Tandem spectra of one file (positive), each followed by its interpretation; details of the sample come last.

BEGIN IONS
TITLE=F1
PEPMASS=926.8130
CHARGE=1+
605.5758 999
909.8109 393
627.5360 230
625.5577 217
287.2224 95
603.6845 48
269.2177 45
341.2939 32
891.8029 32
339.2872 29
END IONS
Ion formula probably C59H108NO6+. Eluted at 1667 s.
Annotated peaks: 287.2224 = C16H31O4+; 625.5577 = C42H73O3+; 627.5360 = C41H71O4+; 909.8109 = C59H107NO5+•

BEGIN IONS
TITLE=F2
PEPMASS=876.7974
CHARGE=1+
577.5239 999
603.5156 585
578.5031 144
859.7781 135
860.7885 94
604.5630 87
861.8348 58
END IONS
Ion formula probably C55H106NO6+. A better scan would help confirm this. Eluted at 1668 s.

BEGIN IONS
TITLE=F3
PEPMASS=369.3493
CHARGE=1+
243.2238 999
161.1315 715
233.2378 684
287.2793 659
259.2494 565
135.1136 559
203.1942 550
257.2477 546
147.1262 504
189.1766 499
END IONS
The ion is C27H45+. A better scan would help confirm this. Much of the strong signal is not assigned to this ion. Eluted at 1657 s.

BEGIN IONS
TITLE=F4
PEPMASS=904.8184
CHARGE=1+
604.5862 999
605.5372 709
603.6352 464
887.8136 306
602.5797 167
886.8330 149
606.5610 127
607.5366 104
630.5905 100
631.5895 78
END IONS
Ion formula probably C57H108NO6+. What was isolated is the M+2 isotope of that ion. Eluted at 1673 s.

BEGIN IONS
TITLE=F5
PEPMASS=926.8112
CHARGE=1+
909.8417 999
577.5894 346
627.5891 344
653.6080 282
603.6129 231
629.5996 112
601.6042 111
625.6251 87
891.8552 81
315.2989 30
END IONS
The ion is C59H108NO6+. A better scan would help confirm this. Eluted at 1658 s.

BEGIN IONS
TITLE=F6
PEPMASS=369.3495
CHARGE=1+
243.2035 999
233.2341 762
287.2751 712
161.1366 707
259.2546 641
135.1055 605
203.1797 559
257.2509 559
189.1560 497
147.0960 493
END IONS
Ion formula probably C27H45+. A better scan would help confirm this. Much of the strong signal is not assigned to this ion. Eluted at 1667 s.

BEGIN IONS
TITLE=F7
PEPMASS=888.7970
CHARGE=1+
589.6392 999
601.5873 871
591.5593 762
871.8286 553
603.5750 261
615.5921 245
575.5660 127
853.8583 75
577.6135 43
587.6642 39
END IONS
Ion formula probably C56H106NO6+. Eluted at 1661 s.
Annotated peaks: 601.5873 = C41H77O2+; 615.5921 = C38H79O5+

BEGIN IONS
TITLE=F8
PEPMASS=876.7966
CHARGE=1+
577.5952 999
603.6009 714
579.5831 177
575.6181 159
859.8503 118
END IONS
Ion formula probably C55H106NO6+. A better scan would help confirm this. Eluted at 1679 s.

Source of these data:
Organism: Homo sapiens
Mass spectrometer: LTQ Velos ETD
Material: blood plasma
Clinical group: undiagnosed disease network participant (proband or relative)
Method: LC-MS/MS lipidomics positive mode
Title: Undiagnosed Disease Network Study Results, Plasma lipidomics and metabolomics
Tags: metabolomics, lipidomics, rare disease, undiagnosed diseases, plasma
